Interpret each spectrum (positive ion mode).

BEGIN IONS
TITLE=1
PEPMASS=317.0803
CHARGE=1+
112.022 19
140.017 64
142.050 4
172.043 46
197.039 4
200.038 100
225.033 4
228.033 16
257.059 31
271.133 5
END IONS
Likely formula C12H16N2O6S ([M+H]+, ion C12H17N2O6S+). Retention 3.6 min.
Assigned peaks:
- 257.059: C10H13N2O4S+ (loss of C2H4O2)
- 228.033: C9H10NO4S+ (loss of C3H7NO2)
- 225.033: C9H9N2O3S+ (loss of C3H8O3)
- 200.038: C8H10NO3S+ (loss of C4H7NO3)
- 197.039: C8H9N2O2S+ (loss of C4H8O4)
- 172.043: C7H10NO2S+ (loss of C5H7NO4)
- 142.050: C6H8NO3+ (loss of C6H9NO3S)
- 140.017: C6H6NOS+ (loss of C6H11NO5)
- 112.022: C5H6NS+

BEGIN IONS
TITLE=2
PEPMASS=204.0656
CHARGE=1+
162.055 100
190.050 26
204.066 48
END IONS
Likely formula C11H9NO3 ([M+H]+, ion C11H10NO3+). Retention 3.6 min.
Assigned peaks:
- 204.066: C11H10NO3+ precursor
- 190.050: C10H8NO3+ (loss of CH2)
- 162.055: C9H8NO2+ (loss of C2H2O)

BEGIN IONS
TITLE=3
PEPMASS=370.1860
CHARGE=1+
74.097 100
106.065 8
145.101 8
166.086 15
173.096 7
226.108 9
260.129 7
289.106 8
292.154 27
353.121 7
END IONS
Tentative composition C18H28NO7+. Retention 3.5 min.
Assigned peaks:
- 260.129: C15H18NO3+ (loss of C3H10O4)
- 226.108: C11H16NO4+ (loss of C7H12O3)
- 173.096: C12H13O+ (loss of C6H15NO6)
- 166.086: C9H12NO2+
- 145.101: C11H13+
- 106.065: C7H8N+
- 74.097: C4H12N+

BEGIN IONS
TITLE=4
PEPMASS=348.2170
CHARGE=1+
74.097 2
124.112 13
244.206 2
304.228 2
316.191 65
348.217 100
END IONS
Likely formula C20H29NO4 ([M+H]+, ion C20H30NO4+). Retention 3.8 min.
Assigned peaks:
- 348.217: C20H30NO4+ precursor
- 316.191: C19H26NO3+ (loss of CH4O)
- 124.112: C8H14N+

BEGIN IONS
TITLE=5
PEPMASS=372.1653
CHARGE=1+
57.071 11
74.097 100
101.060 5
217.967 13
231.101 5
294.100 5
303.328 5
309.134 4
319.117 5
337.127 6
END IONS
Tentative composition C17H26NO8+. Another ion of the same compound would help confirm this. Retention 3.4 min.
Assigned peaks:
- 309.134: C16H21O6+ (loss of CH5NO2)
- 101.060: C5H9O2+
- 74.097: C4H12N+
- 57.071: C4H9+

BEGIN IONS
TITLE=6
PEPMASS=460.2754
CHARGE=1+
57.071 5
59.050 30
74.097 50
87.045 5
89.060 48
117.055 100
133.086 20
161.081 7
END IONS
Tentative composition C19H42NO11+. Class: Carboxylic acids and derivatives. Retention 3.8 min.
Assigned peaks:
- 161.081: C7H13O4+
- 133.086: C6H13O3+
- 117.055: C5H9O3+
- 89.060: C4H9O2+
- 87.045: C4H7O2+
- 59.050: C3H7O+
- 57.071: C4H9+

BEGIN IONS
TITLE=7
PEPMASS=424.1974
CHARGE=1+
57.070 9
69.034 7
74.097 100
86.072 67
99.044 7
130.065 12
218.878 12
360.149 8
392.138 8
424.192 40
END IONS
Low-mass fragments fit 99.044 C5H7O2+, 86.072 C3H8N3+, 74.097 C4H12N+, 69.034 C4H5O+, 57.070 C4H9+. Candidate ion formulas, none certain: C22H26N5O4+ (73% of fragment height). Retention 3.4 min.

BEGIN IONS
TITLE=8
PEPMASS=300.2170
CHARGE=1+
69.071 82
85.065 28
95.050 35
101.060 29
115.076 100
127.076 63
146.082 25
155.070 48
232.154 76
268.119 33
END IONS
Tentative composition C16H30NO4+. Retention 3.8 min.
Assigned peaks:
- 232.154: C11H22NO4+ (loss of C5H8)
- 155.070: C8H11O3+ (loss of C8H19NO)
- 146.082: C6H12NO3+ (loss of C10H18O)
- 127.076: C7H11O2+ (loss of C9H19NO2)
- 115.076: C6H11O2+ (loss of C10H19NO2)
- 101.060: C5H9O2+ (loss of C11H21NO2)
- 95.050: C6H7O+
- 85.065: C5H9O+
- 69.071: C5H9+

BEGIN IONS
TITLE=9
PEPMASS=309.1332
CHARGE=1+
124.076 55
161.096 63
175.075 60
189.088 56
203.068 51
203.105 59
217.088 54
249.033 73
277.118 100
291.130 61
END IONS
Likely formula C16H20O6 ([M+H]+, ion C16H21O6+). Retention 3.5 min.
Assigned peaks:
- 175.075: C11H11O2+ (loss of C5H10O4)
- 161.096: C11H13O+ (loss of C5H8O5)
Candidates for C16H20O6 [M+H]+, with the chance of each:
- 14% Cornexistin, CC=C1CC2=C(C(=O)OC2=O)C(CCC)C(O)C(=O)CC1O
- 86% something else

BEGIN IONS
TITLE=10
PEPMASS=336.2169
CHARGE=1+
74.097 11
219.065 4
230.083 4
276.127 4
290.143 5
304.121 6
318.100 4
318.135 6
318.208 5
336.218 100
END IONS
Tentative composition C19H30NO4+. Retention 3.4 min.

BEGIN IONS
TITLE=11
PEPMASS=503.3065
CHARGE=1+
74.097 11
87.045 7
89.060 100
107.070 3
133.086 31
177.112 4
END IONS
[M+H]+ of C22H46O12, probably undecaethylene glycol, OCCOCCOCCOCCOCCOCCOCCOCCOCCOCCOCCO. Class: Organooxygen compounds. Retention 3.5 min.
Assigned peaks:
- 133.086: C6H13O3+
- 89.060: C4H9O2+
- 87.045: C4H7O2+
Candidates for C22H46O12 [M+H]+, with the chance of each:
- 85% undecaethylene glycol, OCCOCCOCCOCCOCCOCCOCCOCCOCCOCCOCCO
- 15% something else

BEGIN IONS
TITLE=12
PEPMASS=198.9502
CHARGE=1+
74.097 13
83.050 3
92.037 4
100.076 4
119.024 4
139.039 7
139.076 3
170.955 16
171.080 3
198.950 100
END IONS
Neutral losses: CO to 170.955. Retention 3.8 min.

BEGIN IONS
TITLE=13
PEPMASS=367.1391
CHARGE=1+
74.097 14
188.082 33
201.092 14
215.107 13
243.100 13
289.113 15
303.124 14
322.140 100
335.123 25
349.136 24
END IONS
Ion formula C18H23O8+; adduct and structure open. This scan alone may not settle the call. Retention 3.6 min.

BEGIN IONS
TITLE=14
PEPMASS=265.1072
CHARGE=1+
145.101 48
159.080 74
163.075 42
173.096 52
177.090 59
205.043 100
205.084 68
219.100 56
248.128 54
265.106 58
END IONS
Ion formula C14H17O5+; adduct and structure open. Retention 3.7 min.
Assigned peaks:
- 265.106: C14H17O5+ precursor
- 173.096: C12H13O+ (loss of C2H4O4)
- 163.075: C10H11O2+ (loss of C4H6O3)
- 159.080: C11H11O+ (loss of C3H6O4)
- 145.101: C11H13+ (loss of C3H4O5)

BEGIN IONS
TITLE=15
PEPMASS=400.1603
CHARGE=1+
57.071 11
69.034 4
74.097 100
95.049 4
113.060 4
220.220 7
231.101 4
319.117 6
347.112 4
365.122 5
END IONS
Tentative composition C18H26NO9+. This scan alone may not settle the call. Retention 3.6 min.
Assigned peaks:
- 74.097: C4H12N+
- 57.071: C4H9+

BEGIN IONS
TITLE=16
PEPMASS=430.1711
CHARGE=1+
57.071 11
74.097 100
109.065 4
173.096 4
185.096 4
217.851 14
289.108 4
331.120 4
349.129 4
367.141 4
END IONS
Tentative composition C19H28NO10+. Retention 3.5 min.
Assigned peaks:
- 349.129: C18H21O7+ (loss of CH7NO3)
- 289.108: C16H17O5+ (loss of C3H11NO5)
- 173.096: C12H13O+
- 109.065: C7H9O+
- 57.071: C4H9+

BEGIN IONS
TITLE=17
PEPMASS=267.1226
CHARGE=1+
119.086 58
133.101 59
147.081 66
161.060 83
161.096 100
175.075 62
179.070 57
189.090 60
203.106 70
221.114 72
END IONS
Likely formula C14H18O5 ([M+H]+, ion C14H19O5+). Retention 3.4 min.
Assigned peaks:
- 203.106: C13H15O2+ (loss of CH2O2 + H2O)
- 179.070: C10H11O3+ (loss of C4H8O2)
- 161.096: C11H13O+ (loss of C3H6O4)
- 161.060: C10H9O2+ (loss of C4H10O3)
- 147.081: C10H11O+ (loss of C4H8O4)
- 133.101: C10H13+ (loss of C4H6O5)
- 119.086: C9H11+ (loss of C5H8O5)
Candidates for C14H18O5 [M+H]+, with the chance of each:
- 17% CC1C(=O)OC2C(=O)C3(CCC(=O)O3)C(C)CCC12
- 83% something else

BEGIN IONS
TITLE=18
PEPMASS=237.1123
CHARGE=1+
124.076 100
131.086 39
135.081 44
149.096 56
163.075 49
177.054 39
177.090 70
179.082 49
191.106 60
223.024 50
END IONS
Neutral losses: CH2O2 to 191.106. Low-mass fragments fit 149.096 C10H13O+, 135.081 C9H11O+, 131.086 C10H11+. Retention 3.7 min.

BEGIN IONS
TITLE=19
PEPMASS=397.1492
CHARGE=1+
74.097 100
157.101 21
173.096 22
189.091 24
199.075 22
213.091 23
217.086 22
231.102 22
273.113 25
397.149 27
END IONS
Likely formula C19H24O9 ([M+H]+, ion C19H25O9+). Retention 3.6 min.
Assigned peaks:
- 397.149: C19H25O9+ precursor
- 273.113: C16H17O4+ (loss of C3H8O5)
- 231.102: C14H15O3+ (loss of C5H10O6)
- 217.086: C13H13O3+ (loss of C6H12O6)
- 213.091: C14H13O2+ (loss of C5H12O7)
- 189.091: C12H13O2+
- 173.096: C12H13O+
- 157.101: C12H13+

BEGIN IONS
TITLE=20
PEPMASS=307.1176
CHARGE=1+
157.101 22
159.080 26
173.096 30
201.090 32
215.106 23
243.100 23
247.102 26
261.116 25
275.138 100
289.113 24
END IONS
Not annotated. Retention 3.4 min.

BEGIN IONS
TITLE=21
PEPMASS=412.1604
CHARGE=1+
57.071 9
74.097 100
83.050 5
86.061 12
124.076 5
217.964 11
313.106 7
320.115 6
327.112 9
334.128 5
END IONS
Tentative composition C19H26NO9+. Retention 3.8 min.
Assigned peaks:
- 124.076: C7H10NO+
- 86.061: C4H8NO+
- 83.050: C5H7O+
- 74.097: C4H12N+
- 57.071: C4H9+

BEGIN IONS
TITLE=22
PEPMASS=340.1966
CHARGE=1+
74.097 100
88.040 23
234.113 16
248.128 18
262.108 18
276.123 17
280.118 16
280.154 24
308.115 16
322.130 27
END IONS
Low-mass fragments fit 88.040 C3H6NO2+, 74.097 C4H12N+. Candidate ion formulas, none certain: C14H30NO8+ (43% of fragment height). Retention 3.6 min.

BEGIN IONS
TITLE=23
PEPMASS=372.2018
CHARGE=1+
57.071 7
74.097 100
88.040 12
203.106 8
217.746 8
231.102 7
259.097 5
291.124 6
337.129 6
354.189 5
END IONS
Tentative composition C18H30NO7+. Retention 3.7 min.
Assigned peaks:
- 291.124: C16H19O5+ (loss of C2H11NO2)
- 259.097: C15H15O4+ (loss of C3H15NO3)
- 88.040: C3H6NO2+
- 74.097: C4H12N+
- 57.071: C4H9+

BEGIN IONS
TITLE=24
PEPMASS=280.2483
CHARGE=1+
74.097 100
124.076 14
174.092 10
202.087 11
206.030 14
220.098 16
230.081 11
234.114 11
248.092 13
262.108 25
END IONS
Low-mass fragments fit 74.097 C4H12N+. Retention 3.7 min.

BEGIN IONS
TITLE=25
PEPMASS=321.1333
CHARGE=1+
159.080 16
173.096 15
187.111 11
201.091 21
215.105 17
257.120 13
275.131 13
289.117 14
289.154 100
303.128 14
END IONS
Likely formula C17H20O6 ([M+H]+, ion C17H21O6+). Retention 3.4 min.

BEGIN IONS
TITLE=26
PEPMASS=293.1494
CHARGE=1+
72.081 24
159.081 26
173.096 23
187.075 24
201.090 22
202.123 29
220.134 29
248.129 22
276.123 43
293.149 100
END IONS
Neutral losses: NH3 to 276.123, CH3NO to 248.129. Low-mass fragments fit 72.081 C4H10N+. Retention 3.6 min.

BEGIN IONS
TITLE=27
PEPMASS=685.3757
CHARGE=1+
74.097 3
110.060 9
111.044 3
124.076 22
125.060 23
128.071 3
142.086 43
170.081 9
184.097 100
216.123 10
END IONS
Low-mass fragments fit 142.086 C7H12NO2+, 125.060 C7H9O2+, 124.076 C7H10NO+, 110.060 C6H8NO+. Retention 3.8 min.

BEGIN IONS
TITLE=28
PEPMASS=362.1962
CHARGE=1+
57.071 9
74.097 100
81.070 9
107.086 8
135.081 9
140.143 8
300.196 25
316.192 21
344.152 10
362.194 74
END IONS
Neutral losses: CH2O2 to 316.192. Candidate ion formulas, none certain: C20H28NO5+ (52% of fragment height). The first would be C20H27NO5 as [M+H]+. If C20H28NO5+: main product ions: 316.192 C19H26NO3+, 140.143 C9H18N+, 135.081 C9H11O+, 107.086 C8H11+, 81.070 C6H9+, 74.097 C4H12N+, 57.071 C4H9+. Retention 3.6 min.

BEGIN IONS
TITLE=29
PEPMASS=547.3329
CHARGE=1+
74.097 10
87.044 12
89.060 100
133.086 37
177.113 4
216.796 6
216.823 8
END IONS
[M+H]+ of C24H50O13, probably dodecaethylene glycol, OCCOCCOCCOCCOCCOCCOCCOCCOCCOCCOCCOCCO. Class: Organooxygen compounds. Retention 3.7 min.
Assigned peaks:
- 133.086: C6H13O3+
- 89.060: C4H9O2+
- 87.044: C4H7O2+
Candidates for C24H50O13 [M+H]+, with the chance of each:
- 82% dodecaethylene glycol, OCCOCCOCCOCCOCCOCCOCCOCCOCCOCCOCCOCCO
- 18% something else

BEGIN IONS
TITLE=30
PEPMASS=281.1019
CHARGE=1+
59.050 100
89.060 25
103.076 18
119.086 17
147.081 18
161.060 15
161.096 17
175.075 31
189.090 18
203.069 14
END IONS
Likely formula C14H16O6 ([M+H]+, ion C14H17O6+). Retention 3.4 min.
Assigned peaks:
- 175.075: C11H11O2+ (loss of C3H6O4)
- 161.096: C11H13O+ (loss of C3H4O5)
- 161.060: C10H9O2+ (loss of C4H8O4)
- 147.081: C10H11O+ (loss of C4H6O5)
- 119.086: C9H11+ (loss of C5H6O6)
- 103.076: C5H11O2+ (loss of C9H6O4)
- 89.060: C4H9O2+ (loss of C10H8O4)
- 59.050: C3H7O+
Candidates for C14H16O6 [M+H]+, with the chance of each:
- 30% CC12OC3(C)C4C(=O)OC1C1(C)OC4(C)C3C(=O)OC21
- 8% CC12OC3(C)C4OC(=O)C1C1(C)OC4(C)C3C(=O)OC21
- 7% CC1C(O)C=C2C13CC(OC3=O)C1(O)C(=O)OCC21C
- 6% CCCC12C(=O)OC(=O)C1C1(CCC)C(=O)OC(=O)C21
- 49% something else

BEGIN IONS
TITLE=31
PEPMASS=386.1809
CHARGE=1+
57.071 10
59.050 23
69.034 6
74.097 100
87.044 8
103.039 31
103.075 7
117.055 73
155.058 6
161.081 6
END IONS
Tentative composition C18H28NO8+. Retention 3.4 min.
Assigned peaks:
- 161.081: C7H13O4+
- 117.055: C5H9O3+
- 103.075: C5H11O2+
- 103.039: C4H7O3+
- 87.044: C4H7O2+
- 69.034: C4H5O+
- 59.050: C3H7O+
- 57.071: C4H9+

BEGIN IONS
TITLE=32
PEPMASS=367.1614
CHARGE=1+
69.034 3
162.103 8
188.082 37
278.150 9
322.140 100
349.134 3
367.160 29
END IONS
Tentative composition C16H23N4O6+. Retention 3.5 min.

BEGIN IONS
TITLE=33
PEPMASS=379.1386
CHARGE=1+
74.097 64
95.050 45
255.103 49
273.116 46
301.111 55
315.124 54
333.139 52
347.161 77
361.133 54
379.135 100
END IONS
Tentative composition C19H23O8+. Retention 3.3 min.
Assigned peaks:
- 315.124: C18H19O5+ (loss of CH2O2 + H2O)
- 255.103: C16H15O3+ (loss of C3H8O5)
- 95.050: C6H7O+

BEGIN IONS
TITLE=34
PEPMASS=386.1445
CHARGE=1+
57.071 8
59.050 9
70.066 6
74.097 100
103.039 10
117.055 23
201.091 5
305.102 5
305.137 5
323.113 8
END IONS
Tentative composition C17H24NO9+. Retention 3.4 min.
Assigned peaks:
- 323.113: C16H19O7+ (loss of CH5NO2)
- 201.091: C13H13O2+ (loss of C4H11NO7)
- 117.055: C5H9O3+
- 103.039: C4H7O3+
- 74.097: C4H12N+
- 70.066: C4H8N+
- 59.050: C3H7O+
- 57.071: C4H9+

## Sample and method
Source given for the study: environmental samples
Instrument: Q Exactive HF
Study design: Non-targeted LC-MS/MS of dissolved organic matter from kelp forest seawater (solid phase extracts) and of algal extracts from two sites. Water was sampled at benthos and mid-water positions along a series of numbered positions.
Preparation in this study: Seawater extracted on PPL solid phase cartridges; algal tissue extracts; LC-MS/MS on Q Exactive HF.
This injection: setting: kelp forest site 2; water position: Mid_water; extract: PPL solid phase extraction; material: seawater dissolved organic matter
Title: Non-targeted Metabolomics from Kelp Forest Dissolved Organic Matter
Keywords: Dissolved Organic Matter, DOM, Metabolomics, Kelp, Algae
